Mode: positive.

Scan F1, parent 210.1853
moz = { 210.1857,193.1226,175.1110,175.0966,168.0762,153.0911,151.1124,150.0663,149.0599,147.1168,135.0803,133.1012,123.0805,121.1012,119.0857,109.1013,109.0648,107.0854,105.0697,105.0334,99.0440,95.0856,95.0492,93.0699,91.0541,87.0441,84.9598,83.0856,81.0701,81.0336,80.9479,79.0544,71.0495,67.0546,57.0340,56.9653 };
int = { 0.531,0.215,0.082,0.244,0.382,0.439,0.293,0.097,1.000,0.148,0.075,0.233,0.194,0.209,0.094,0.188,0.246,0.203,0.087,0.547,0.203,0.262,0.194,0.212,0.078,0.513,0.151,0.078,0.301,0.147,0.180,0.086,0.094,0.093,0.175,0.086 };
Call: Composition C13H24NO+; not identified further. Another ion of the same compound would help confirm this. RT = 2.6 min

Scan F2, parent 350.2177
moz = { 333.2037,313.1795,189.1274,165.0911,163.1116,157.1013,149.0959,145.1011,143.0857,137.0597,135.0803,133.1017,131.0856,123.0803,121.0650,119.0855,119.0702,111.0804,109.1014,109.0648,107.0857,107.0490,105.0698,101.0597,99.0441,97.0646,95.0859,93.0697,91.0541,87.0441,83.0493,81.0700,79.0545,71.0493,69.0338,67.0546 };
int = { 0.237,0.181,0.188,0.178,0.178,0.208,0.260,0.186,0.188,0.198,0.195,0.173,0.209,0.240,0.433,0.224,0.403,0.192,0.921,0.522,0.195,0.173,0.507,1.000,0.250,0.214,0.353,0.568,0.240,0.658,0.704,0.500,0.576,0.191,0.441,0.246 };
ann = ["","","C13H17O+ (C3H15NO6 lost)","C10H13O2+ (C6H19NO5 lost)","C11H15O+ (C5H17NO6 lost)","C12H13+ (C4H19NO7 lost)","C10H13O+","C11H13+","C11H11+","C8H9O2+","C9H11O+","C10H13+","C10H11+","C8H11O+","C8H9O+","C9H11+","C5H11O3+","C7H11O+","C8H13+","C7H9O+","C8H11+","C7H7O+","C8H9+","C5H9O2+","C5H7O2+","C6H9O+","C7H11+","C7H9+","C7H7+","C4H7O2+","C5H7O+","C6H9+","C6H7+","C4H7O+","C4H5O+","C5H7+"]
Call: Likely formula C16H28O7 ([M+NH4]+, ion C16H32NO7+). A better scan would help confirm this. Confidence 0.72. RT = 3.0 min

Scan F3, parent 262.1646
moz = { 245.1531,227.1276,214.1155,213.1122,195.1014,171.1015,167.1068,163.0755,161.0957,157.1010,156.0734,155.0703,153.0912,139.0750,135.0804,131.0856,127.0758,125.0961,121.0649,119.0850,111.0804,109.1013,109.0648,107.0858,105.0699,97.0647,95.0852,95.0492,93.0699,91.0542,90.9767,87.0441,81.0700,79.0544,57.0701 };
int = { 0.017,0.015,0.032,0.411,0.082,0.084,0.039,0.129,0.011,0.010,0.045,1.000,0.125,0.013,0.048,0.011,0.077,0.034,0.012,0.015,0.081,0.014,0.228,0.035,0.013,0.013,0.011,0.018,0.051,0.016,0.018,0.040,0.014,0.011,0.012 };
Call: Likely formula C12H20O5 ([M+NH4]+, ion C12H24NO5+). Much of the strong signal is not assigned to this ion. RT = 2.8 min

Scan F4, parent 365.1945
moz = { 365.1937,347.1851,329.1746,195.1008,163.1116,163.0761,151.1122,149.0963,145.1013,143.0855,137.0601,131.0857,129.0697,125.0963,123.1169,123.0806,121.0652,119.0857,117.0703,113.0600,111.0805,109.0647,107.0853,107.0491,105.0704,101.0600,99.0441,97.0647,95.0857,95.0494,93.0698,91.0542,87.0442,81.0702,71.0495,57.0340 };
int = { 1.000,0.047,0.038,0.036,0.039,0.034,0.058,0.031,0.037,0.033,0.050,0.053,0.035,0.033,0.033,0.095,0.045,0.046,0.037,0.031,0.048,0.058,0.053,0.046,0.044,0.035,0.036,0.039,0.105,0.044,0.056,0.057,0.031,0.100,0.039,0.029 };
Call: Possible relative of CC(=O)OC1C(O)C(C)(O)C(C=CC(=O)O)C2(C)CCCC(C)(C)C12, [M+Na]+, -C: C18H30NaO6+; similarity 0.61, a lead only. Candidate ion formulas, none certain: C20H29O6+ 0.86. The first would be C20H28O6 as [M+H]+. Assuming C20H29O6+: fragments: 347.1851 C20H27O5+, 329.1746 C20H25O4+, 195.1008 C11H15O3+, 163.1116 C11H15O+, 163.0761 C10H11O2+, 151.1122 C10H15O+, 149.0963 C10H13O+, 145.1013 C11H13+, 143.0855 C11H11+, 137.0601 C8H9O2+, 131.0857 C10H11+, 129.0697 C10H9+, 125.0963 C8H13O+, 123.1169 C9H15+, 123.0806 C8H11O+, 121.0652 C8H9O+, 119.0857 C9H11+, 117.0703 C9H9+, 113.0600 C6H9O2+, 111.0805 C7H11O+, 109.0647 C7H9O+, 107.0853 C8H11+, 107.0491 C7H7O+, 105.0704 C8H9+, 101.0600 C5H9O2+, 99.0441 C5H7O2+, 97.0647 C6H9O+, 95.0857 C7H11+, 95.0494 C6H7O+, 93.0698 C7H9+, 91.0542 C7H7+, 87.0442 C4H7O2+, 81.0702 C6H9+, 71.0495 C4H7O+, 57.0340 C3H5O+. Precursor loses H2O to 347.1851, 2 H2O to 329.1746. RT = 2.8 min

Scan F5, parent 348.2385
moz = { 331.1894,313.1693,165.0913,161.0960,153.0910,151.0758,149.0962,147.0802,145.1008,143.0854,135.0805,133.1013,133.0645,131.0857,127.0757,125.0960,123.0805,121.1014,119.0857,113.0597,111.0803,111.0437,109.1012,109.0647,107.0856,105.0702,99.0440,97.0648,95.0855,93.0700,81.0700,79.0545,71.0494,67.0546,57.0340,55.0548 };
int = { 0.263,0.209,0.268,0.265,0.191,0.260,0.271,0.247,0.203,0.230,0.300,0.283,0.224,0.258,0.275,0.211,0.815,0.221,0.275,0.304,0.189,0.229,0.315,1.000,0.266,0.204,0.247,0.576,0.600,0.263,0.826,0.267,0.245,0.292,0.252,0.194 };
ann = ["","","C10H13O2+ (C7H21NO4 lost)","C11H13O+ (C6H21NO5 lost)","C9H13O2+ (C8H21NO4 lost)","C9H11O2+ (C8H23NO4 lost)","C10H13O+ (C7H21NO5 lost)","C10H11O+","C11H13+","C11H11+","C9H11O+","C10H13+","C9H9O+","C10H11+","C7H11O2+","C8H13O+","C8H11O+","C9H13+","C9H11+","C6H9O2+","C7H11O+","C6H7O2+","C8H13+","C7H9O+","C8H11+","C8H9+","C5H7O2+","C6H9O+","C7H11+","C7H9+","C6H9+","C6H7+","C4H7O+","C5H7+","C3H5O+","C4H7+"]
Call: Tentative composition C17H34NO6+. Another ion of the same compound would help confirm this. Confidence 0.79. RT = 2.6 min

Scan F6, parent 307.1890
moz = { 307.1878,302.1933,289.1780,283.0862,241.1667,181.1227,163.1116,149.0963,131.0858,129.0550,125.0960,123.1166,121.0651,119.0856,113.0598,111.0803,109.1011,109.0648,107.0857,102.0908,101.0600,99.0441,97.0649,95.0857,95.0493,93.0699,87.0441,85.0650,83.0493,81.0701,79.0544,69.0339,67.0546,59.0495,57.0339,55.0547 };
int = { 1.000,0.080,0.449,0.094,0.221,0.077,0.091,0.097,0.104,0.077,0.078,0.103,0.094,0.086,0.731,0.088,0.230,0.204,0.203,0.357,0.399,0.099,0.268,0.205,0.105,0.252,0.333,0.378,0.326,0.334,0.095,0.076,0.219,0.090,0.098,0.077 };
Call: Precursor loses H2O to 289.1780. Small ions: 163.1116 C11H15O+, 149.0963 C10H13O+, 131.0858 C10H11+, 129.0550 C6H9O3+, 125.0960 C8H13O+, 123.1166 C9H15+, 121.0651 C8H9O+, 119.0856 C9H11+, 113.0598 C6H9O2+, 111.0803 C7H11O+, 109.1011 C8H13+, 109.0648 C7H9O+, 107.0857 C8H11+, 101.0600 C5H9O2+, 99.0441 C5H7O2+, 97.0649 C6H9O+, 95.0857 C7H11+, 95.0493 C6H7O+, 93.0699 C7H9+, 87.0441 C4H7O2+, 85.0650 C5H9O+, 83.0493 C5H7O+, 81.0701 C6H9+, 79.0544 C6H7+, 69.0339 C4H5O+, 67.0546 C5H7+, 59.0495 C3H7O+, 57.0339 C3H5O+, 55.0547 C4H7+. RT = 2.8 min

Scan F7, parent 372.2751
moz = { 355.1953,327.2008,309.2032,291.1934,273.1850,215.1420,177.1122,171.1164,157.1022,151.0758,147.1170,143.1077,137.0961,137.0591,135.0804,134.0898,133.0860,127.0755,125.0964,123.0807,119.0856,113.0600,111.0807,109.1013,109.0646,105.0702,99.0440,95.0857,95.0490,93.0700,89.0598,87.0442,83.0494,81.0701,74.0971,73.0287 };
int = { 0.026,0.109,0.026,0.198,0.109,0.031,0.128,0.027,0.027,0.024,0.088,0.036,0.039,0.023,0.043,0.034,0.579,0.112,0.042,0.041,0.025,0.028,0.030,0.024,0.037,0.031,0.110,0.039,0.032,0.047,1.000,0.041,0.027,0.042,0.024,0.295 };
ann = ["","","","","C18H25O2+ (C2H13NO3 lost)","","","","","","C11H15+","","","","C9H11O+","","","C7H11O2+","C8H13O+","C8H11O+","","","","","","","C5H7O2+","","","C7H9+","","C4H7O2+","","C6H9+","","C3H5O2+"]
Call: Tentative composition C20H38NO5+. Confidence 0.59. RT = 2.7 min

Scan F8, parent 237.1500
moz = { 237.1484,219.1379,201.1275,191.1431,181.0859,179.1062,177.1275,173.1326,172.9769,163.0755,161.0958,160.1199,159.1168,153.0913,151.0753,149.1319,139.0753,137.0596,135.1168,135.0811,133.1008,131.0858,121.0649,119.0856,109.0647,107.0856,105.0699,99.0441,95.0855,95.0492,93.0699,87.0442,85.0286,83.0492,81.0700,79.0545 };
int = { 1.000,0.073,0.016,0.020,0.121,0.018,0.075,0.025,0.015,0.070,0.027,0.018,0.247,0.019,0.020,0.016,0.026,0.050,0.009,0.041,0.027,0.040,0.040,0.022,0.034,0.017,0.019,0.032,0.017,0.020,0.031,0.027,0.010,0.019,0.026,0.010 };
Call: Small ions: 173.1326 C13H17+, 159.1168 C12H15+, 153.0913 C9H13O2+, 135.0811 C9H11O+, 133.1008 C10H13+, 131.0858 C10H11+, 121.0649 C8H9O+, 119.0856 C9H11+, 109.0647 C7H9O+, 107.0856 C8H11+, 105.0699 C8H9+, 99.0441 C5H7O2+, 95.0855 C7H11+, 95.0492 C6H7O+, 93.0699 C7H9+, 87.0442 C4H7O2+, 83.0492 C5H7O+, 81.0700 C6H9+. RT = 2.8 min

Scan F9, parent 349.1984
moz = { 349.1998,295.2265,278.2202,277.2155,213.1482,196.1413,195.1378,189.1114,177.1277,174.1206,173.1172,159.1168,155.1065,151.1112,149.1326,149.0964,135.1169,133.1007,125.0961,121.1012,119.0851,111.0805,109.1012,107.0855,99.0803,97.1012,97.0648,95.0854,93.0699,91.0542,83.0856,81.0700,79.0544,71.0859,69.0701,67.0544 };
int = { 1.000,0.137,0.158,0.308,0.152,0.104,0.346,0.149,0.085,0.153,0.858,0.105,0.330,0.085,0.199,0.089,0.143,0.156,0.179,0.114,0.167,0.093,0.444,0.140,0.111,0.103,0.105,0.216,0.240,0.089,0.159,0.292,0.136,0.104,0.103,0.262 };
ann = ["C18H30NaO5+ precursor","","","","C12H21O3+ (C6H9NaO2 lost)","","C12H19O2+ (C6H11NaO3 lost)","C9H17O4+ (C9H13NaO lost)","C12H17O+ (C6H13NaO4 lost)","","C9H17O3+ (C9H13NaO2 lost)","C12H15+ (C6H15NaO5 lost)","C9H15O2+ (C9H15NaO3 lost)","C10H15O+ (C8H15NaO4 lost)","C11H17+","C10H13O+","C10H15+","C10H13+","C8H13O+","C9H13+","C9H11+","C7H11O+","C8H13+","C8H11+","C6H11O+","C7H13+","C6H9O+","C7H11+","C7H9+","C7H7+","C6H11+","C6H9+","C6H7+","C5H11+","C5H9+","C5H7+"]
Call: Tentative composition C18H30NaO5+. Confidence 0.67. RT = 3.1 min

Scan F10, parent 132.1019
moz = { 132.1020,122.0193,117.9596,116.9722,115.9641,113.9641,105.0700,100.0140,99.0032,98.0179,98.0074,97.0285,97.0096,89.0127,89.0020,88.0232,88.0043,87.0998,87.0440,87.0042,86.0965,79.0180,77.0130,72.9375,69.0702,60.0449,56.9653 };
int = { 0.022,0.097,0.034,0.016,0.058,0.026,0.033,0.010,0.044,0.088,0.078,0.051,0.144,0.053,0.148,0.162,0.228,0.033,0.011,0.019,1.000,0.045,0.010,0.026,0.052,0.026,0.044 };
ann = ["C6H14NO2+ precursor","","","","","","","","","","","","","","","","","","","","C5H12N+ (CH2O2 lost)","","","","C5H9+ (CH5NO2 lost)","",""]
Call: Tentatively Leucine, CC(C)CC(N)C(=O)O or a related isomer (C6H13NO2, [M+H]+). Likely class: Carboxylic acids and derivatives. Confidence 0.52. RT = 2.9 min.
Chance of each structure for C6H13NO2 [M+H]+: Leucine, CC(C)CC(N)C(=O)O (0.52) | Isoleucine, CCC(C)C(N)C(=O)O (0.08) | none of these (0.40)

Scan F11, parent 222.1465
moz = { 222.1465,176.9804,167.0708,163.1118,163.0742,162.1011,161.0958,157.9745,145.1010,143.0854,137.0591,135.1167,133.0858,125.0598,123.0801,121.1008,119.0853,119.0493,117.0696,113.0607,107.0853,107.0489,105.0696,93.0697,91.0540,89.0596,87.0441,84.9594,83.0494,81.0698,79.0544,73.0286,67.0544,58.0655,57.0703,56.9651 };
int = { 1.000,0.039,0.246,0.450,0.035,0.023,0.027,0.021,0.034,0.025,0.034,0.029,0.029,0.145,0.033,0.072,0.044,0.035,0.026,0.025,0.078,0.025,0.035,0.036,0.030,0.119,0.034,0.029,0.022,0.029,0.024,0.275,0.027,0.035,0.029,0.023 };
ann = ["C11H21NNaO2+ precursor","","","C11H15O+ (H6NNaO lost)","","","","","C11H13+ (H8NNaO2 lost)","","","C10H15+ (CH6NNaO2 lost)","","C7H9O2+ (C4H12NNa lost)","C8H11O+ (C3H10NNaO lost)","C9H13+ (C2H8NNaO2 lost)","C9H11+ (C2H10NNaO2 lost)","","C9H9+ (C2H12NNaO2 lost)","C6H9O2+ (C5H12NNa lost)","C8H11+ (C3H10NNaO2 lost)","C7H7O+ (C4H14NNaO lost)","C8H9+ (C3H12NNaO2 lost)","C7H9+ (C4H12NNaO2 lost)","C7H7+ (C4H14NNaO2 lost)","","C4H7O2+ (C7H14NNa lost)","","C5H7O+ (C6H14NNaO lost)","C6H9+ (C5H12NNaO2 lost)","C6H7+ (C5H14NNaO2 lost)","C3H5O2+ (C8H16NNa lost)","C5H7+ (C6H14NNaO2 lost)","C3H8N+ (C8H13NaO2 lost)","C4H9+ (C7H12NNaO2 lost)",""]
Call: Tentative composition C11H21NNaO2+. Another ion of the same compound would help confirm this. Confidence 0.86. RT = 2.7 min

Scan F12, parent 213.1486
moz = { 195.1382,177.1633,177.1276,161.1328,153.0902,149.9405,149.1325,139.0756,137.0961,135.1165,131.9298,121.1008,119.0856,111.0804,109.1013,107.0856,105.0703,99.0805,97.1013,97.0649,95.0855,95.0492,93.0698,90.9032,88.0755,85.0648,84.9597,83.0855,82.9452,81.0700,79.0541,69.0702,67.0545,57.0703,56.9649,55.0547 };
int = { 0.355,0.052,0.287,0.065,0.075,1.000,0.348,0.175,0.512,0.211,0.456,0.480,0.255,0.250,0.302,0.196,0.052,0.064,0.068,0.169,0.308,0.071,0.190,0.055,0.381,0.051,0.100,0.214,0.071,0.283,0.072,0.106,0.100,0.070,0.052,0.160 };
ann = ["C12H19O2+ (H2O lost)","","C12H17O+ (2 H2O lost)","","C9H13O2+ (C3H8O lost)","","C11H17+ (CH2O2 + H2O lost)","C8H11O2+ (C4H10O lost)","C9H13O+ (C3H8O2 lost)","C10H15+ (C2H6O3 lost)","","C9H13+ (C3H8O3 lost)","C9H11+ (C3H10O3 lost)","C7H11O+ (C5H10O2 lost)","C8H13+ (C4H8O3 lost)","C8H11+ (C4H10O3 lost)","C8H9+ (C4H12O3 lost)","C6H11O+ (C6H10O2 lost)","C7H13+ (C5H8O3 lost)","C6H9O+ (C6H12O2 lost)","C7H11+ (C5H10O3 lost)","C6H7O+ (C6H14O2 lost)","C7H9+ (C5H12O3 lost)","","","C5H9O+ (C7H12O2 lost)","","C6H11+ (C6H10O3 lost)","","C6H9+ (C6H12O3 lost)","C6H7+ (C6H14O3 lost)","C5H9+ (C7H12O3 lost)","C5H7+ (C7H14O3 lost)","C4H9+ (C8H12O3 lost)","","C4H7+ (C8H14O3 lost)"]
Call: Likely formula C12H20O3 ([M+H]+, ion C12H21O3+). Confidence 0.85. RT = 2.9 min

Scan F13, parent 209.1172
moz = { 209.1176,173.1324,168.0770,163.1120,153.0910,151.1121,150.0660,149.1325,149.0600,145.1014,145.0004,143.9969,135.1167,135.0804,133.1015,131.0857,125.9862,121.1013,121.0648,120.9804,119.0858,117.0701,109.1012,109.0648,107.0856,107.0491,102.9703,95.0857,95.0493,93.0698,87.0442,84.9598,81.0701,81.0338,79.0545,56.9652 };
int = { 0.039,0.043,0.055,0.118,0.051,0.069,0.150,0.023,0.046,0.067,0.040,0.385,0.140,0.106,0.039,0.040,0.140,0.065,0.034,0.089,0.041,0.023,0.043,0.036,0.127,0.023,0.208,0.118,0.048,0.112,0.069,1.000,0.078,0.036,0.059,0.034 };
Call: Tentative composition C12H17O3+. Much of the strong signal is not assigned to this ion. RT = 2.8 min

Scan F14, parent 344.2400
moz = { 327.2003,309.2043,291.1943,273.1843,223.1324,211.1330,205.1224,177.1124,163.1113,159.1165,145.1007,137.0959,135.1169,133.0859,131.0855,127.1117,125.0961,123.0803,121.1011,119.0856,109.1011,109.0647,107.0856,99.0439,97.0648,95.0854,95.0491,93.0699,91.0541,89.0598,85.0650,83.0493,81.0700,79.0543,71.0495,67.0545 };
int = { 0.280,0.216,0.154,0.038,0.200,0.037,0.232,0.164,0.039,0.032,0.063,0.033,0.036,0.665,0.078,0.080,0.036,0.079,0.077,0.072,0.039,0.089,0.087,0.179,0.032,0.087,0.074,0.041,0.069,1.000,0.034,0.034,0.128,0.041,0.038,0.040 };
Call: Small ions: 145.1007 C11H13+, 133.0859 C6H13O3+, 131.0855 C10H11+, 127.1117 C8H15O+, 123.0803 C8H11O+, 121.1011 C9H13+, 119.0856 C9H11+, 109.0647 C7H9O+, 107.0856 C8H11+, 99.0439 C5H7O2+, 95.0854 C7H11+, 95.0491 C6H7O+, 91.0541 C7H7+, 89.0598 C4H9O2+, 81.0700 C6H9+. RT = 3.0 min

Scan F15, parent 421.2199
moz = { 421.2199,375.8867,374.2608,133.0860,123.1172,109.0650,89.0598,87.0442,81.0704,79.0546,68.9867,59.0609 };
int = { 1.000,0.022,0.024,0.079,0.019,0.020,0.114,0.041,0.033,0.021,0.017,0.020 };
ann = ["C21H34NaO7+ precursor","","","C6H13O3+","C9H15+","C7H9O+","C4H9O2+","C4H7O2+","C6H9+","C6H7+","",""]
Call: Tentative composition C21H34NaO7+. Another ion of the same compound would help confirm this. Confidence 0.53. RT = 2.7 min

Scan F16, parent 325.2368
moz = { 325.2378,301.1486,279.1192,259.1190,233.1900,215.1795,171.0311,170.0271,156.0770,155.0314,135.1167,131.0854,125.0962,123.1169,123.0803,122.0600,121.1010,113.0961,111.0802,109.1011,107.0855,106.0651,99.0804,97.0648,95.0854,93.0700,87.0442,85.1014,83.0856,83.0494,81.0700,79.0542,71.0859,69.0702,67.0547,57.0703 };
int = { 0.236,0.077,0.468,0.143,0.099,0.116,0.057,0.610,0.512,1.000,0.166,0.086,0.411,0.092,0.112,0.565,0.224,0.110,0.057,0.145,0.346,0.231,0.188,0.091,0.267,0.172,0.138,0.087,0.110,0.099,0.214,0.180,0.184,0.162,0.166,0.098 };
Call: Composition C19H33O4+; not identified further. A better scan would help confirm this. RT = 3.0 min

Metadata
Source given for the study: environmental samples
Mass spectrometer: Q Exactive
Preparation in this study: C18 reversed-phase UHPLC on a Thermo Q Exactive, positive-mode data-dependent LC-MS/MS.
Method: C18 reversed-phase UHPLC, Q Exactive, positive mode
Data set: EMP 500 Metabolomics
MassIVE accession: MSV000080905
